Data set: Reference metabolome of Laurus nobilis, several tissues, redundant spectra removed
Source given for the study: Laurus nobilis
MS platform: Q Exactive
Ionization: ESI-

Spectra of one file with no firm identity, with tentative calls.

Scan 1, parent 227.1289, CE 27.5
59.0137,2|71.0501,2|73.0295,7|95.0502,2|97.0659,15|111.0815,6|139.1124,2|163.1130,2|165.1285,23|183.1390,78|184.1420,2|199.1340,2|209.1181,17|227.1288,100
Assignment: Precursor loses H2O to 209.1181, CO2 to 183.1390. A weak lead: FA 12:2;O2, C12H20O4, [M-H]-. Confidence 0.53.

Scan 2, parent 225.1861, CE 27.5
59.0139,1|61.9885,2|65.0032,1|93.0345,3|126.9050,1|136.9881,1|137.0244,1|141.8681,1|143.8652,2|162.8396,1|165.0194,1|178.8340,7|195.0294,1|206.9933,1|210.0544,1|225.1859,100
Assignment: By mass alone: 59.0139 C2H3O2-. Formula: undetermined. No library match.

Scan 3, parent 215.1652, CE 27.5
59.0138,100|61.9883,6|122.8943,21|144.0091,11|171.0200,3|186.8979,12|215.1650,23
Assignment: Likely 3-hydroxylauric acid, CCCCCCCCCC(O)CC(=O)O or a close isomer (C12H24O3, [M-H]-). Confidence 0.79.
Candidates for C12H24O3 [M-H]-, with the chance of each: 3-hydroxylauric acid, CCCCCCCCCC(O)CC(=O)O: 0.79; none of these: 0.21

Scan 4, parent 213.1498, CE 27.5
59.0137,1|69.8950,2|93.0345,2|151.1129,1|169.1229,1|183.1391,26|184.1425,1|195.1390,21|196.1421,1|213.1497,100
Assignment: Precursor loses H2O to 195.1390, CH2O to 183.1391. Likely formula C12H22O3 ([M-H]-, ion C12H21O3-). Confidence 0.99.

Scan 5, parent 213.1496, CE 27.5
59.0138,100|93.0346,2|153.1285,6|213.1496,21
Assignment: Likely formula C12H22O3 ([M-H]-, ion C12H21O3-). Confidence 0.84.

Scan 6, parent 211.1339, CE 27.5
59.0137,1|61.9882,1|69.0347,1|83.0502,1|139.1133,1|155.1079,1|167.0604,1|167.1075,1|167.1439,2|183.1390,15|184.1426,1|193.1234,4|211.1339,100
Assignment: Precursor loses H2O to 193.1234, CO to 183.1390, CO2 to 167.1439. Probably FA 12:2;O, C12H20O3, as [M-H]-. Confidence 0.76.

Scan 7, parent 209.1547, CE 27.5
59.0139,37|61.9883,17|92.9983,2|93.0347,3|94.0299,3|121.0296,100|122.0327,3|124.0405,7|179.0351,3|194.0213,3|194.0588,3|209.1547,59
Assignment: Best ion formula, uncertain: C13H21O2-. Much of the strong signal is not assigned to this ion.

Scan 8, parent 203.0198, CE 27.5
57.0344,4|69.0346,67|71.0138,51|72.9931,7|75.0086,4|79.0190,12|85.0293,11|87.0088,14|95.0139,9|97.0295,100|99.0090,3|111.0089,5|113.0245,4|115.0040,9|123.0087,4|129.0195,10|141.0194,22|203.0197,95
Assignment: Precursor loses C2H2O3 to 129.0195. [M-H]- of C7H8O7; best candidate, uncertain: Daucic acid, O=C(O)C1=CC(O)C(O)C(C(=O)O)O1. Confidence 0.62.
Candidates for C7H8O7 [M-H]-, with the chance of each: Daucic acid, O=C(O)C1=CC(O)C(O)C(C(=O)O)O1: 0.62; O=C(O)CC(O)C1OC(=O)C(O)=C1O: 0.04; none of these: 0.34

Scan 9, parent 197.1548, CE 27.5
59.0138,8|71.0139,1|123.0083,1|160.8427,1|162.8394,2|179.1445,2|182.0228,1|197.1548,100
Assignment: Precursor loses H2O to 179.1445. A weak lead: FA 12:1, C12H22O2, [M-H]-. Confidence 0.62.

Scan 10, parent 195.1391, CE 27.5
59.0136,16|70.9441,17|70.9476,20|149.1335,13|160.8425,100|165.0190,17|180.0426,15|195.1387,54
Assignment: Precursor loses CH2O2 to 149.1335. The ion is C12H19O2-. Much of the strong signal is not assigned to this ion.

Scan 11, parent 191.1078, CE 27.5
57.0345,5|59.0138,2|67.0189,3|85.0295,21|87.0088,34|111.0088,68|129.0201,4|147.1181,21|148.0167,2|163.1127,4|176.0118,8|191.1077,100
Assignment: Precursor loses CO2 to 147.1181. The ion is C12H15O2-.

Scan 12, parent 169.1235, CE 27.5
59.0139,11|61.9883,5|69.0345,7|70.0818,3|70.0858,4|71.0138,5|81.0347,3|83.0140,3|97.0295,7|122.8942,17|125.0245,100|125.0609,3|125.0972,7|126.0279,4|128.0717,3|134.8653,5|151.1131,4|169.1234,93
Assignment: The ion is C10H17O2-.

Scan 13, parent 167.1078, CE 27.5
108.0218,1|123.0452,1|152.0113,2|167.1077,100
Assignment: Likely formula C10H16O2 ([M-H]-, ion C10H15O2-).

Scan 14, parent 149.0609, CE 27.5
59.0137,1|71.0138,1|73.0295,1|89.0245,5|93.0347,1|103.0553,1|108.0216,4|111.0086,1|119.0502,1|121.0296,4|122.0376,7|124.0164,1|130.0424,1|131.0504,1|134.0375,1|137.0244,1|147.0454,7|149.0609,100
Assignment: Precursor loses H2O to 131.0504, C2H4 to 121.0296, CH2O to 119.0502, C6H6 to 71.0138. The ion is C9H9O2-. Class: Phenols. Confidence 1.00.

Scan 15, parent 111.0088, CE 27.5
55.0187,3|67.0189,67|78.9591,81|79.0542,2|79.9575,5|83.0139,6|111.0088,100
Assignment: Precursor loses CO2 to 67.0189. Likely formula C5H4O3 ([M-H]-, ion C5H3O3-).

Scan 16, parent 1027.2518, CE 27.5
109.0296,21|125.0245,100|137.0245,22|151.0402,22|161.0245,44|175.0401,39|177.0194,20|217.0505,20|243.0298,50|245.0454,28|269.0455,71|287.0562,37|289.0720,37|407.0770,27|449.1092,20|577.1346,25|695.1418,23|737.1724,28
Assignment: Likely formula C51H48O23 ([M-H]-, ion C51H47O23-). Confidence 0.84.
